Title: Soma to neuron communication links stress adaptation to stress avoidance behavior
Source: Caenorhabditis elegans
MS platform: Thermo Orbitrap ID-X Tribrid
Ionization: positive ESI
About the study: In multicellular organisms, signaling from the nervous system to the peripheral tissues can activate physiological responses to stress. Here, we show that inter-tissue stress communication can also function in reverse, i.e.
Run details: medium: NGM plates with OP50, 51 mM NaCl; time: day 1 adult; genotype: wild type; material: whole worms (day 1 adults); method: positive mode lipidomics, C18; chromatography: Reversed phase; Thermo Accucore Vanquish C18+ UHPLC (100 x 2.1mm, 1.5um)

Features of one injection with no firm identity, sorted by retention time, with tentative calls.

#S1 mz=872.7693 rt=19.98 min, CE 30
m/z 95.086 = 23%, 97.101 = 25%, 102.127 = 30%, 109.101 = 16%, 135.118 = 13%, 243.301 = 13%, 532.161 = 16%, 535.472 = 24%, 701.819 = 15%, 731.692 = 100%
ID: Ion formula probably C55H102NO6+.

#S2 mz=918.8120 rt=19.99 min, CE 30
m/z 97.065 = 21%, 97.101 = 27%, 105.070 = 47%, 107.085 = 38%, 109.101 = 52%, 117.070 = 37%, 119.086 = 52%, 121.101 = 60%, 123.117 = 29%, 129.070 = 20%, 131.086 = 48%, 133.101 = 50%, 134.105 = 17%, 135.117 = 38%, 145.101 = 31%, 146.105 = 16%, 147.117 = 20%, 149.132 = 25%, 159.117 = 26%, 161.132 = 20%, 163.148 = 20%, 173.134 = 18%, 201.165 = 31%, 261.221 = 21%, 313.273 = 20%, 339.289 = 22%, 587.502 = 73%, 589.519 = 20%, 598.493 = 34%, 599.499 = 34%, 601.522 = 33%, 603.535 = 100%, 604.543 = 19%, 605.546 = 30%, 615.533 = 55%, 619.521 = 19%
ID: Likely formula C57H104O7 ([M+NH4]+, ion C57H108NO7+).
Fragment ions: 97.065 C6H9O+; 97.101 C7H13+; 105.070 C8H9+; 107.085 C8H11+; 109.101 C8H13+; 117.070 C9H9+; 119.086 C9H11+; 121.101 C9H13+; 123.117 C9H15+; 129.070 C10H9+; 131.086 C10H11+; 133.101 C10H13+; 135.117 C10H15+; 145.101 C11H13+; 147.117 C11H15+; 149.132 C11H17+; 159.117 C12H15+; 161.132 C12H17+; 163.148 C12H19+; 261.221 C18H29O+; 313.273 C19H37O3+; 339.289 C21H39O3+; 587.502 C38H67O4+; 589.519 C38H69O4+; 603.535 C39H71O4+; 604.543 C39H72O4+•; 615.533 C40H71O4+

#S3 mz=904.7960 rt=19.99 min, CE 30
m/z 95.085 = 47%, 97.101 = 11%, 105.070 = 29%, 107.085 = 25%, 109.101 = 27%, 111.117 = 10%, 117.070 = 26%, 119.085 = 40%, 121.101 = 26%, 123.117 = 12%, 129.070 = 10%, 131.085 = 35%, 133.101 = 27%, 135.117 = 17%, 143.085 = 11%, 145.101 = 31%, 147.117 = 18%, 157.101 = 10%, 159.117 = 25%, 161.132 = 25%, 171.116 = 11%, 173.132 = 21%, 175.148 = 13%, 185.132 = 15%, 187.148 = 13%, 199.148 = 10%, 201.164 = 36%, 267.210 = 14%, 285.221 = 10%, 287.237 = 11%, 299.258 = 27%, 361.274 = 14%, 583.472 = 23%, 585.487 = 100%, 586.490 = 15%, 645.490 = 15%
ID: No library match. Formula: undetermined. By mass alone: 173.132 C13H17+, 171.116 C13H15+, 161.132 C12H17+, 159.117 C12H15+, 157.101 C12H13+, 147.117 C11H15+, 145.101 C11H13+, 143.085 C11H11+, 135.117 C10H15+, 133.101 C10H13+, 131.085 C10H11+, 129.070 C10H9+, 123.117 C9H15+, 121.101 C9H13+, 119.085 C9H11+, 117.070 C9H9+, 111.117 C8H15+, 109.101 C8H13+, 107.085 C8H11+, 105.070 C8H9+, 97.101 C7H13+, 95.085 C7H11+. The spectrum may be mixed.

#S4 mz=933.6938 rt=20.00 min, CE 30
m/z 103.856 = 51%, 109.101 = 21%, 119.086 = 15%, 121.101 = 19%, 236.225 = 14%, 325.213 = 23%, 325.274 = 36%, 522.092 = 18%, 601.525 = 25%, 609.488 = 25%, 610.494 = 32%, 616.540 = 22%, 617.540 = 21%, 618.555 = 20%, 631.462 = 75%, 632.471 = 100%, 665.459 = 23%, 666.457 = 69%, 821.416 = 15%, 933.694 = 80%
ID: Ion formula C60H94NaO6+; adduct and structure open. A better scan would help confirm this. The spectrum may be mixed.

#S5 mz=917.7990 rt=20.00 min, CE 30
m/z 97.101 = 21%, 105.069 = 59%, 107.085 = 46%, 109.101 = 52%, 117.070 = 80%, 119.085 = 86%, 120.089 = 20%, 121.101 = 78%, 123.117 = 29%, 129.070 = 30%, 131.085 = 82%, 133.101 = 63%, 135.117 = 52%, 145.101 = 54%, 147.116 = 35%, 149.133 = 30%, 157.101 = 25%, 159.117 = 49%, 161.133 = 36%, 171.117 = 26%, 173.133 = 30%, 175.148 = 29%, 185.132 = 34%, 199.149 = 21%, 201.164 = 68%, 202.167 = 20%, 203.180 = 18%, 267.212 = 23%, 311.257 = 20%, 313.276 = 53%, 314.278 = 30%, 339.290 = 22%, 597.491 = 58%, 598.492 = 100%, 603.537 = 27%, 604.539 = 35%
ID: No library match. Formula: undetermined. By mass alone: 159.117 C12H15+, 147.116 C11H15+, 145.101 C11H13+, 135.117 C10H15+, 133.101 C10H13+, 131.085 C10H11+, 129.070 C10H9+, 123.117 C9H15+, 121.101 C9H13+, 119.085 C9H11+, 117.070 C9H9+, 109.101 C8H13+, 107.085 C8H11+, 105.069 C8H9+, 97.101 C7H13+. The spectrum may be mixed.

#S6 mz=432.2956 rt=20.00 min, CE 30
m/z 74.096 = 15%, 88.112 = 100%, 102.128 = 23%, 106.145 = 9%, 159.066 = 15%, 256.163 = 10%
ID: Ion formula probably C22H42NO7+.
Ranked candidates for C22H38O7 [M+NH4]+: Ascorbyl palmitate, CCCCCCCCCCCCCCCC(=O)OCC(O)C1OC(=O)C(O)=C1O (0.14); other (0.86)
Fragment ions: 74.096 C4H12N+; 88.112 C5H14N+; 102.128 C6H16N+; 159.066 C7H11O4+

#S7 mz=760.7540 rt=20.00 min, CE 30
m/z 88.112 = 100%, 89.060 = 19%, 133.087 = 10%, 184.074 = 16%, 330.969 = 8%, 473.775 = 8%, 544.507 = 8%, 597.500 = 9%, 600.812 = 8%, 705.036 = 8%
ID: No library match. Formula: undetermined. By mass alone: 89.060 C4H9O2+, 88.112 C5H14N+.

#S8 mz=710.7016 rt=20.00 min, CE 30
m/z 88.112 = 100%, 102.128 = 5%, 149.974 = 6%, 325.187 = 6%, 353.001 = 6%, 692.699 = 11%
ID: Ion formula probably C45H92NO4+.
Fragment ions: 88.112 C5H14N+; 102.128 C6H16N+

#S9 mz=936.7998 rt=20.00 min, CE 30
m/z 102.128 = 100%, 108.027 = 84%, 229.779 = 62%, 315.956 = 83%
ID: Ion formula C60H106NO6+; adduct and structure open. A better scan would help confirm this.

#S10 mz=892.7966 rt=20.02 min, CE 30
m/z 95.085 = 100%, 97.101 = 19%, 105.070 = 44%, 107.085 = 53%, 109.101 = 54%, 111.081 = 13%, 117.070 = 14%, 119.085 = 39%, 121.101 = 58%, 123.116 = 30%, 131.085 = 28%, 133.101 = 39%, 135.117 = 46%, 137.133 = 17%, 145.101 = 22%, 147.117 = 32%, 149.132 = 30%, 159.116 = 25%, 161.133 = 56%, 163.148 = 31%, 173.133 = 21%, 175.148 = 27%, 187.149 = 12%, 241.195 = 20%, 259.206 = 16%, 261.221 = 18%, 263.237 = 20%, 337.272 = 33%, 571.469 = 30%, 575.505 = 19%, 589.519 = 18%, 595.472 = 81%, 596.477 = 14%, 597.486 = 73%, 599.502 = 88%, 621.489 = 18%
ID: Ion formula probably C55H106NO7+. The spectrum may be mixed.
Fragment ions: 95.085 C7H11+; 97.101 C7H13+; 105.070 C8H9+; 107.085 C8H11+; 109.101 C8H13+; 111.081 C7H11O+; 117.070 C9H9+; 119.085 C9H11+; 121.101 C9H13+; 123.116 C9H15+; 131.085 C10H11+; 133.101 C10H13+; 135.117 C10H15+; 137.133 C10H17+; 145.101 C11H13+; 147.117 C11H15+; 149.132 C11H17+; 159.116 C12H15+; 161.133 C12H17+; 163.148 C12H19+; 173.133 C13H17+; 175.148 C13H19+; 187.149 C14H19+; 241.195 C18H25+; 259.206 C18H27O+; 261.221 C18H29O+; 263.237 C18H31O+; 337.272 C21H37O3+; 589.519 C38H69O4+

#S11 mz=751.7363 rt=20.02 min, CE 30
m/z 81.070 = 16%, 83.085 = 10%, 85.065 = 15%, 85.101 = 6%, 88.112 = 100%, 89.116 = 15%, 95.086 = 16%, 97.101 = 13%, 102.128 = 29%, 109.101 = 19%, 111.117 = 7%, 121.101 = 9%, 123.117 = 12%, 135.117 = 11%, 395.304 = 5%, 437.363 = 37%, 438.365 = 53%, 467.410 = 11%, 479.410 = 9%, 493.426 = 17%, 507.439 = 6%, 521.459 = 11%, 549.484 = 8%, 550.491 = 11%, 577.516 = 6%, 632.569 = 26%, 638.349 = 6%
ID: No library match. Formula: undetermined. By mass alone: 135.117 C10H15+, 123.117 C9H15+, 121.101 C9H13+, 111.117 C8H15+, 109.101 C8H13+, 102.128 C6H16N+, 97.101 C7H13+, 95.086 C7H11+, 88.112 C5H14N+, 85.101 C6H13+, 85.065 C5H9O+, 83.085 C6H11+, 81.070 C6H9+. The spectrum may be mixed.

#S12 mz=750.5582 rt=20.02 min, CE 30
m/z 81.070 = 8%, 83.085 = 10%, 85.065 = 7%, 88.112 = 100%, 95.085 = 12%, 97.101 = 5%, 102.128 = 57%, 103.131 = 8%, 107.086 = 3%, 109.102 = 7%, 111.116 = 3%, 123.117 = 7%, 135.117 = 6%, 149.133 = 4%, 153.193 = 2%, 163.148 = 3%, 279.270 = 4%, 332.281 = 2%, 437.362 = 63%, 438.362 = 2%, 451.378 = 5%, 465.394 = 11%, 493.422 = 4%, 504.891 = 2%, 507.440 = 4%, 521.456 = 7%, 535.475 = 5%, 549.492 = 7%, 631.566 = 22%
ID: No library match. Formula: undetermined. By mass alone: 102.128 C6H16N+, 95.085 C7H11+, 88.112 C5H14N+, 85.065 C5H9O+, 83.085 C6H11+, 81.070 C6H9+. The spectrum may be mixed.

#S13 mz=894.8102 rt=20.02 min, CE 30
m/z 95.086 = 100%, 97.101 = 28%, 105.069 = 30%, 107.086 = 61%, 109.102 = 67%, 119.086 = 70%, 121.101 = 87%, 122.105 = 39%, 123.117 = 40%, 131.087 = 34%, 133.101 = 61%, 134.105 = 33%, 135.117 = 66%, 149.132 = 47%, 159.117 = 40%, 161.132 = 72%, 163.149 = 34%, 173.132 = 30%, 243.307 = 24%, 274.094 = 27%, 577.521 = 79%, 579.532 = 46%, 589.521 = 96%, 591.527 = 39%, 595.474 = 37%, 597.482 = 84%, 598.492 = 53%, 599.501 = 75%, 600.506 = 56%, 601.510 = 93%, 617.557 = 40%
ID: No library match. Formula: undetermined. By mass alone: 173.132 C13H17+, 161.132 C12H17+, 149.132 C11H17+, 135.117 C10H15+, 133.101 C10H13+, 123.117 C9H15+, 121.101 C9H13+, 119.086 C9H11+, 107.086 C8H11+, 105.069 C8H9+, 97.101 C7H13+, 95.086 C7H11+. The spectrum may be mixed.

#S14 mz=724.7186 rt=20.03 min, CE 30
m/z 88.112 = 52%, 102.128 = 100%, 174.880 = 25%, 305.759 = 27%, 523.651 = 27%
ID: Ion formula C46H94NO4+; adduct and structure open. A better scan would help confirm this.

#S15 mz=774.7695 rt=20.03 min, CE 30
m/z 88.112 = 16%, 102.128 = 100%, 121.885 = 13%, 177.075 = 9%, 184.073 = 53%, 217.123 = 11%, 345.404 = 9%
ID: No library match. Formula: undetermined. By mass alone: 102.128 C6H16N+, 88.112 C5H14N+.

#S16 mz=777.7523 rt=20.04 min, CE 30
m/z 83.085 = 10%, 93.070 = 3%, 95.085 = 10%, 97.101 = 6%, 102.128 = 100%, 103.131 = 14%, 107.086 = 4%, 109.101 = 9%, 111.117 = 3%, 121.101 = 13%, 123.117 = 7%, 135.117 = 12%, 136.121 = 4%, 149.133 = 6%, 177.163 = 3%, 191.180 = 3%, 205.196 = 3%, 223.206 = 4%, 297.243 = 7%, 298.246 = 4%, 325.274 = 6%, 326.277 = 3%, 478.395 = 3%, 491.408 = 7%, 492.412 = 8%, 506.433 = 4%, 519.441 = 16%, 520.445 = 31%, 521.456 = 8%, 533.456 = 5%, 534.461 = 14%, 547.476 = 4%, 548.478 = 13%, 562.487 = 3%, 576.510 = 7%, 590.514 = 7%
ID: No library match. Formula: undetermined. By mass alone: 135.117 C10H15+, 123.117 C9H15+, 121.101 C9H13+, 109.101 C8H13+, 102.128 C6H16N+, 97.101 C7H13+, 95.085 C7H11+, 83.085 C6H11+.
